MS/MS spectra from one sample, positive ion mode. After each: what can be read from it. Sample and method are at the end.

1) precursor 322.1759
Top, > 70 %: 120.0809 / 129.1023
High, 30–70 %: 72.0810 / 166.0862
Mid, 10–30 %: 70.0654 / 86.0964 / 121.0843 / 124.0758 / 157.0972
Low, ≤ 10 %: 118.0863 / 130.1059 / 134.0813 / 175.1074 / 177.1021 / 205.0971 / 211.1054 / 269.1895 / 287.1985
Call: Tentatively Val-Gly-Phe, CC(C)C(N)C(=O)NCC(=O)NC(Cc1ccccc1)C(=O)O or a related isomer (C16H23N3O4, [M+H]+). Likely class: Polypeptides. tR 131 s.
Annotated peaks: 70.0654 = C4H8N+; 72.0810 = C4H10N+; 86.0964 = C5H12N+; 118.0863 = C5H12NO2+; 120.0809 = C8H10N+; 124.0758 = C7H10NO+; 129.1023 = C6H13N2O+; 134.0813 = C5H12NO3+; 157.0972 = C7H13N2O2+; 166.0862 = C9H12NO2+; 175.1074 = C7H15N2O3+; 177.1021 = C10H13N2O+; 205.0971 = C11H13N2O2+
Candidates for C16H23N3O4 [M+H]+, with the chance of each: Val-Gly-Phe, CC(C)C(N)C(=O)NCC(=O)NC(Cc1ccccc1)C(=O)O, p=64%; something else, p=36%

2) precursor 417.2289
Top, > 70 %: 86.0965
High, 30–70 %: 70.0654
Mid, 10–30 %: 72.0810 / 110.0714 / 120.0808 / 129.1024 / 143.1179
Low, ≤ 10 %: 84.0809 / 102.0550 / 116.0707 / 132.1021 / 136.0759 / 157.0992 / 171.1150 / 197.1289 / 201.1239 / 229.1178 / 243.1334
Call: Low-mass fragments fit 136.0759 C8H10NO+, 120.0808 C8H10N+, 116.0707 C5H10NO2+, 102.0550 C4H8NO2+, 86.0965 C5H12N+, 84.0809 C5H10N+, 72.0810 C4H10N+, 70.0654 C4H8N+. No confident formula. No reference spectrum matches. tR 131 s.

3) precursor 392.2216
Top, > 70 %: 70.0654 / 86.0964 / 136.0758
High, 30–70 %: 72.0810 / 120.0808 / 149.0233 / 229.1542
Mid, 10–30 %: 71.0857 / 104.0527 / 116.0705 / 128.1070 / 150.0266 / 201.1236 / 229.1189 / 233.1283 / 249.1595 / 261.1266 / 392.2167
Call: Low-mass fragments fit 120.0808 C8H10N+, 116.0705 C5H10NO2+, 86.0964 C5H12N+, 72.0810 C4H10N+, 71.0857 C5H11+, 70.0654 C4H8N+. Candidate ion formulas, none certain: C17H34N3O5S+ (score 0.17, explains 95%). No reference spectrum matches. tR 133 s.

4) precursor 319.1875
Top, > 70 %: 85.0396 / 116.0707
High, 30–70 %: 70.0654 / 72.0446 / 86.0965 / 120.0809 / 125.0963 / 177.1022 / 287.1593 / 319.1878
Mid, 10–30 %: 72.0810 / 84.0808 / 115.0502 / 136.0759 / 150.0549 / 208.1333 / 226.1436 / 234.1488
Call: Low-mass fragments fit 120.0809 C8H10N+, 116.0707 C5H10NO2+, 115.0502 C4H7N2O2+, 86.0965 C5H12N+, 85.0396 C3H5N2O+, 84.0808 C5H10N+, 72.0810 C4H10N+, 72.0446 C3H6NO+, 70.0654 C4H8N+. Candidate ion formulas, none certain: C14H27N2O6+ (score 0.10, explains 95%). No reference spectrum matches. tR 133 s.

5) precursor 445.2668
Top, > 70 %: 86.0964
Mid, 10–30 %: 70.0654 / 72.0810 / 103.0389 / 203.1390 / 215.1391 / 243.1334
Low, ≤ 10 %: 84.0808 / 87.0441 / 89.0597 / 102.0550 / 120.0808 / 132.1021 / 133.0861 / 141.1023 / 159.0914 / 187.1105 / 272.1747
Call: Likely formula C20H36N4O7 ([M+H]+, ion C20H37N4O7+). tR 133 s.
Annotated peaks: 70.0654 = C4H8N+; 72.0810 = C4H10N+; 84.0808 = C5H10N+; 86.0964 = C5H12N+; 87.0441 = C4H7O2+; 89.0597 = C4H9O2+; 102.0550 = C4H8NO2+; 103.0389 = C4H7O3+; 120.0808 = C8H10N+; 132.1021 = C6H14NO2+; 133.0861 = C6H13O3+; 141.1023 = C7H13N2O+; 159.0914 = C10H11N2+; 203.1390 = C9H19N2O3+; 215.1391 = C10H19N2O3+; 243.1334 = C11H19N2O4+

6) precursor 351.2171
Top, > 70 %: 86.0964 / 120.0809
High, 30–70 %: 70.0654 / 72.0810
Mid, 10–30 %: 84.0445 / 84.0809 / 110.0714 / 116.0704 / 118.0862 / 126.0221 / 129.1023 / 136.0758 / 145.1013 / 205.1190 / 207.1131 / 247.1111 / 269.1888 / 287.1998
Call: Precursor loses CH2O2 + H2O to 287.1998. Low-mass fragments fit 145.1013 C11H13+, 120.0809 C8H10N+, 118.0862 C5H12NO2+, 116.0704 C5H10NO2+, 86.0964 C5H12N+, 84.0809 C5H10N+, 84.0445 C4H6NO+, 72.0810 C4H10N+, 70.0654 C4H8N+. No confident formula. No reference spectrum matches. tR 135 s.

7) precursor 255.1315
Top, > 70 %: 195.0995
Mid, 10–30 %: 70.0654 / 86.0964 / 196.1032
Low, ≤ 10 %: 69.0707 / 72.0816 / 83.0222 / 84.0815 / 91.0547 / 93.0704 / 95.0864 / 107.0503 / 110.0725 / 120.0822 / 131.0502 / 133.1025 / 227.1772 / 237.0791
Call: Best ion formula, uncertain: C10H20N2NaO4+. The call may need more than this one scan. tR 137 s.
Annotated peaks: 69.0707 = C5H9+; 70.0654 = C4H8N+; 72.0816 = C4H10N+; 84.0815 = C5H10N+; 86.0964 = C5H12N+; 95.0864 = C7H11+; 195.0995 = C9H16NaO3+

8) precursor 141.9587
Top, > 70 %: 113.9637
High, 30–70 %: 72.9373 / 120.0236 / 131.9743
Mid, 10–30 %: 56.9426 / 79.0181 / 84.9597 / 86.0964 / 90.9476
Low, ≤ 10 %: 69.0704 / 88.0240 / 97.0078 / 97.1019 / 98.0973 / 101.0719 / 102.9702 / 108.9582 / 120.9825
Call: Likely inorganic or metal-containing ion. tR 140 s.

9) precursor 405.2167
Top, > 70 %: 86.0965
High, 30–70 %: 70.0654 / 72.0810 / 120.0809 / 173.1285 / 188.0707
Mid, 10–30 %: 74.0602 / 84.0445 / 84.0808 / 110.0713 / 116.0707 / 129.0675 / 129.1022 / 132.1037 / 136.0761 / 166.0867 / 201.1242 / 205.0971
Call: Low-mass fragments fit 136.0761 C8H10NO+, 120.0809 C8H10N+, 116.0707 C5H10NO2+, 86.0965 C5H12N+, 84.0808 C5H10N+, 84.0445 C4H6NO+, 74.0602 C3H8NO+, 72.0810 C4H10N+, 70.0654 C4H8N+. Candidate ion formulas, none certain: C25H29N2O3+ (score 0.36, explains 82%). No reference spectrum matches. tR 140 s.

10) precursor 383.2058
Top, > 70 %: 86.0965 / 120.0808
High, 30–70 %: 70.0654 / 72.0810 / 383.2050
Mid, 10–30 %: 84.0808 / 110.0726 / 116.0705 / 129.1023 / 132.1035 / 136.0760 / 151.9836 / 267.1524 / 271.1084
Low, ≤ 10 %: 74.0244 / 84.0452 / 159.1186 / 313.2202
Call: Low-mass fragments fit 136.0760 C8H10NO+, 120.0808 C8H10N+, 116.0705 C5H10NO2+, 86.0965 C5H12N+, 84.0808 C5H10N+, 84.0452 C4H6NO+, 74.0244 C2H4NO2+, 72.0810 C4H10N+, 70.0654 C4H8N+. No confident formula. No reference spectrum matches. tR 141 s.

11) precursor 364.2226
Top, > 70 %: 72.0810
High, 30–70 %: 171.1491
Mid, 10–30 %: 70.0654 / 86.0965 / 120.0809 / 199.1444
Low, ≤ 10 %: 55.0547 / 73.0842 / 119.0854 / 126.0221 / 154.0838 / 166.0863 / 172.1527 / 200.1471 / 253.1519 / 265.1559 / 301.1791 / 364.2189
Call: [M+H]+ of C19H29N3O4; probably Val-Val-Phe, CC(C)C(N)C(=O)NC(C(=O)NC(Cc1ccccc1)C(=O)O)C(C)C or a near isomer. Likely class: Polypeptides. tR 142 s.
Annotated peaks: 70.0654 = C4H8N+; 72.0810 = C4H10N+; 86.0965 = C5H12N+; 120.0809 = C8H10N+; 166.0863 = C9H12NO2+; 171.1491 = C9H19N2O+; 199.1444 = C10H19N2O2+; 265.1559 = C14H21N2O3+
Candidates for C19H29N3O4 [M+H]+, with the chance of each: Val-Val-Phe, CC(C)C(N)C(=O)NC(C(=O)NC(Cc1ccccc1)C(=O)O)C(C)C, p=74%; something else, p=26%

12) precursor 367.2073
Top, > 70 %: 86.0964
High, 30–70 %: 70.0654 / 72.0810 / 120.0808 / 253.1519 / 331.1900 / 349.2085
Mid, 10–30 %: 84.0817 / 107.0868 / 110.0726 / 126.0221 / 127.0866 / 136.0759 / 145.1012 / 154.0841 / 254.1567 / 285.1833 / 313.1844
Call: Low-mass fragments fit 145.1012 C11H13+, 120.0808 C8H10N+, 86.0964 C5H12N+, 84.0817 C5H10N+, 72.0810 C4H10N+, 70.0654 C4H8N+. No confident formula. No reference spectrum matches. tR 142 s.

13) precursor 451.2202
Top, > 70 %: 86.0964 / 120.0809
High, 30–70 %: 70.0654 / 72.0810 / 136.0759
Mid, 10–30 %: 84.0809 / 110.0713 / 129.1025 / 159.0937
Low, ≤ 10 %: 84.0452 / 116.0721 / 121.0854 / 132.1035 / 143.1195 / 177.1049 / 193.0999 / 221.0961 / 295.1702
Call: Best ion formula, uncertain: C21H31N4O7+. tR 146 s.
Annotated peaks: 70.0654 = C4H8N+; 72.0810 = C4H10N+; 84.0452 = C4H6NO+; 84.0809 = C5H10N+; 86.0964 = C5H12N+; 110.0713 = C5H8N3+; 120.0809 = C8H10N+; 129.1025 = C6H13N2O+; 136.0759 = C8H10NO+; 221.0961 = C16H13O+

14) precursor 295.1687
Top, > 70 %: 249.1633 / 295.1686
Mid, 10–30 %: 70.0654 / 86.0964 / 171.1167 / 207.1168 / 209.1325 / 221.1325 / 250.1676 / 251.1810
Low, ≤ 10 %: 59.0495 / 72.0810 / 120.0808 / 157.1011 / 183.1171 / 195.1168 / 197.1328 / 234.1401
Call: Precursor loses CH2O2 to 249.1633. Low-mass fragments fit 171.1167 C13H15+, 157.1011 C12H13+, 120.0808 C8H10N+, 86.0964 C5H12N+, 72.0810 C4H10N+, 70.0654 C4H8N+, 59.0495 C3H7O+. No confident formula. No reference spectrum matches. tR 148 s.

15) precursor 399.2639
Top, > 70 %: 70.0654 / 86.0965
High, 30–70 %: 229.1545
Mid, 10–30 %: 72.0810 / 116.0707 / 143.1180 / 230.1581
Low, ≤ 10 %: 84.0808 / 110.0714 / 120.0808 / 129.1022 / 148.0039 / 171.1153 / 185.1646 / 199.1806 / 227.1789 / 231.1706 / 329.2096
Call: Candidate ion formulas, none certain: C24H35N2O3+ (score 0.55, explains 86%). If right, neutral C24H34N2O3, [M+H]+. Assuming C24H35N2O3+: main product ions: 329.2096 C21H29O3+, 231.1706 C11H23N2O3+, 229.1545 C11H21N2O3+, 227.1789 C17H23+, 199.1806 C11H23N2O+, 185.1646 C10H21N2O+, 143.1180 C7H15N2O+, 129.1022 C6H13N2O+, 120.0808 C8H10N+, 116.0707 C5H10NO2+, 86.0965 C5H12N+, 84.0808 C5H10N+, 72.0810 C4H10N+, 70.0654 C4H8N+. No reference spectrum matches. tR 149 s.

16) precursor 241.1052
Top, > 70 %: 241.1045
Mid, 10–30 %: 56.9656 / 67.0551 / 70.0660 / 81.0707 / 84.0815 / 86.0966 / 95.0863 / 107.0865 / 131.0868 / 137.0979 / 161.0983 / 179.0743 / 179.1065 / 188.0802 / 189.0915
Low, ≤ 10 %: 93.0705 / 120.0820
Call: Low-mass fragments fit 95.0863 C7H11+, 86.0966 C5H12N+, 84.0815 C5H10N+, 81.0707 C6H9+, 70.0660 C4H8N+, 67.0551 C5H7+. No confident formula. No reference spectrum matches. tR 150 s.

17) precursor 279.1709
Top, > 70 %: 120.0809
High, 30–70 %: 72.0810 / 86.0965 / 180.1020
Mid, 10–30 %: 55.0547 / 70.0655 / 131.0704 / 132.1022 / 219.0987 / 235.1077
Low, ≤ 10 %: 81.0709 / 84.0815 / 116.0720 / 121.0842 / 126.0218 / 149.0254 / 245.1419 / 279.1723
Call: Likely formula C15H22N2O3 ([M+H]+, ion C15H23N2O3+). Likely class: Carboxylic acids and derivatives. tR 150 s.
Annotated peaks: 55.0547 = C4H7+; 70.0655 = C4H8N+; 72.0810 = C4H10N+; 81.0709 = C6H9+; 84.0815 = C5H10N+; 86.0965 = C5H12N+; 120.0809 = C8H10N+; 131.0704 = C6H11O3+; 132.1022 = C6H14NO2+; 180.1020 = C10H14NO2+; 235.1077 = C12H15N2O3+; 279.1723 = precursor

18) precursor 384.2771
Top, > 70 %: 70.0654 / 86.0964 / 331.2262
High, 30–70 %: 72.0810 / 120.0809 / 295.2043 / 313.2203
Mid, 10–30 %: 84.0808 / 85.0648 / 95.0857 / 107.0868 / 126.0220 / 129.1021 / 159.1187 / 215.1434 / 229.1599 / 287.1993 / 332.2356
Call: Low-mass fragments fit 120.0809 C8H10N+, 95.0857 C7H11+, 86.0964 C5H12N+, 84.0808 C5H10N+, 72.0810 C4H10N+, 70.0654 C4H8N+. No confident formula. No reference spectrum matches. tR 150 s.

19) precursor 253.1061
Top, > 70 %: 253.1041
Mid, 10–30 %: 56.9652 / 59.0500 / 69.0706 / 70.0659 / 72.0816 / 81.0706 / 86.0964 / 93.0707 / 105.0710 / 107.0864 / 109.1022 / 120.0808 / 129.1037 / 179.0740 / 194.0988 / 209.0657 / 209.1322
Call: Low-mass fragments fit 120.0808 C8H10N+, 109.1022 C8H13+, 107.0864 C8H11+, 93.0707 C7H9+, 86.0964 C5H12N+, 81.0706 C6H9+, 72.0816 C4H10N+, 70.0659 C4H8N+, 69.0706 C5H9+, 59.0500 C3H7O+. No confident formula. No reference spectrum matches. tR 151 s.

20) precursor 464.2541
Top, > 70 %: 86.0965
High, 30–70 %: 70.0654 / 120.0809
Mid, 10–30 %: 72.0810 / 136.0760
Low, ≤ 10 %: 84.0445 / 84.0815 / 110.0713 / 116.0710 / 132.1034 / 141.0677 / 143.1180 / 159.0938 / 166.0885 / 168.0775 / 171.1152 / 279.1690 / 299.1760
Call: Low-mass fragments fit 136.0760 C8H10NO+, 120.0809 C8H10N+, 116.0710 C5H10NO2+, 86.0965 C5H12N+, 84.0815 C5H10N+, 84.0445 C4H6NO+, 72.0810 C4H10N+, 70.0654 C4H8N+. No confident formula. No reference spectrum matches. tR 152 s.

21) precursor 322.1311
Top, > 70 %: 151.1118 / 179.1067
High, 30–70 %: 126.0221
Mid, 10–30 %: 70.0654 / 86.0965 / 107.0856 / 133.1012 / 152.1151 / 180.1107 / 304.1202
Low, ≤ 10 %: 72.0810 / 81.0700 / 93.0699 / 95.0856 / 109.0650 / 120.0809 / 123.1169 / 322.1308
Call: Best ion formula, uncertain: C13H24NO6S+. tR 152 s.
Annotated peaks: 70.0654 = C4H8N+; 72.0810 = C4H10N+; 81.0700 = C6H9+; 86.0965 = C5H12N+; 93.0699 = C7H9+; 95.0856 = C7H11+; 107.0856 = C8H11+; 109.0650 = C7H9O+; 120.0809 = C8H10N+; 123.1169 = C9H15+; 126.0221 = C2H8NO3S+; 133.1012 = C10H13+; 151.1118 = C10H15O+; 179.1067 = C11H15O2+; 304.1202 = C13H22NO5S+; 322.1308 = precursor

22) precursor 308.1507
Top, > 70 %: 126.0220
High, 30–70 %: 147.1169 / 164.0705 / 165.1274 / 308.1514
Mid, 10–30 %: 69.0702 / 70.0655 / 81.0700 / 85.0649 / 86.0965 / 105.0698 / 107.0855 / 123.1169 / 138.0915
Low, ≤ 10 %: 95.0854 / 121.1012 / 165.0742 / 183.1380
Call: Likely formula C13H25NO5S ([M+H]+, ion C13H26NO5S+). tR 153 s.
Annotated peaks: 69.0702 = C5H9+; 70.0655 = C4H8N+; 81.0700 = C6H9+; 85.0649 = C5H9O+; 86.0965 = C5H12N+; 95.0854 = C7H11+; 105.0698 = C8H9+; 107.0855 = C8H11+; 121.1012 = C9H13+; 123.1169 = C9H15+; 126.0220 = C2H8NO3S+; 138.0915 = C8H12NO+; 147.1169 = C11H15+; 164.0705 = C9H10NO2+; 165.1274 = C11H17O+; 183.1380 = C11H19O2+; 308.1514 = precursor

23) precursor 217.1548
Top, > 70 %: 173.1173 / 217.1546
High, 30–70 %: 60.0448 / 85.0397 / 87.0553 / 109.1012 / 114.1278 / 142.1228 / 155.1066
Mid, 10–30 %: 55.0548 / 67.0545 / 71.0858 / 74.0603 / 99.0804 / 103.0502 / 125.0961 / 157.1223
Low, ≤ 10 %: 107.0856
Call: Best ion formula, uncertain: C10H21N2O3+. tR 154 s.
Annotated peaks: 55.0548 = C4H7+; 60.0448 = C2H6NO+; 67.0545 = C5H7+; 71.0858 = C5H11+; 74.0603 = C3H8NO+; 85.0397 = C3H5N2O+; 87.0553 = C3H7N2O+; 99.0804 = C6H11O+; 103.0502 = C3H7N2O2+; 107.0856 = C8H11+; 109.1012 = C8H13+; 114.1278 = C7H16N+; 125.0961 = C8H13O+; 142.1228 = C8H16NO+; 155.1066 = C9H15O2+; 157.1223 = C9H17O2+; 173.1173 = C9H17O3+; 217.1546 = precursor

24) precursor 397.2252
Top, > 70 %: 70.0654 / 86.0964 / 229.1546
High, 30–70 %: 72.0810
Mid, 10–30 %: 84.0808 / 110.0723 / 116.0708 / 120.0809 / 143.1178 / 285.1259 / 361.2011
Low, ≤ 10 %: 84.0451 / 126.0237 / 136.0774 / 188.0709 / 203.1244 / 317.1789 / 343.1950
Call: Best ion formula, uncertain: C22H29N4O3+. This ion alone may not settle the call. tR 155 s.
Annotated peaks: 70.0654 = C4H8N+; 72.0810 = C4H10N+; 84.0451 = C4H6NO+; 84.0808 = C5H10N+; 86.0964 = C5H12N+; 116.0708 = C5H10NO2+; 120.0809 = C8H10N+; 143.1178 = C7H15N2O+; 188.0709 = C11H10NO2+; 229.1546 = C11H21N2O3+; 361.2011 = C22H25N4O+

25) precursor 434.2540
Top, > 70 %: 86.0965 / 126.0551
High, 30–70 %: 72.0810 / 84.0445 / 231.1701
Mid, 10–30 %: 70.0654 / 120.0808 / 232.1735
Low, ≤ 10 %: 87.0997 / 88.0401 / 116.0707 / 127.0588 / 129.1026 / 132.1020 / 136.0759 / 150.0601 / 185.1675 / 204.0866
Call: Low-mass fragments fit 129.1026 C6H13N2O+, 120.0808 C8H10N+, 116.0707 C5H10NO2+, 86.0965 C5H12N+, 84.0445 C4H6NO+, 72.0810 C4H10N+, 70.0654 C4H8N+. No confident formula. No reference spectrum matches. tR 156 s.

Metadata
Species: Mus musculus
Instrument: Q-Exactive
Preparation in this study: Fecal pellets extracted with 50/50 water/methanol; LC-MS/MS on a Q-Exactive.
Dose: 8 weeks
Cage: 3
Latitude and longitude as deposited: 32.84 N, 117.26 W
Treatment: room air control
Extract: 50/50 water/methanol
Setting: On counter
Genotype: LDLR knockout
Material: feces
Time: collection 3
Medium: high-fat diet
Data set: Mouse Fecal Metabolites
Repository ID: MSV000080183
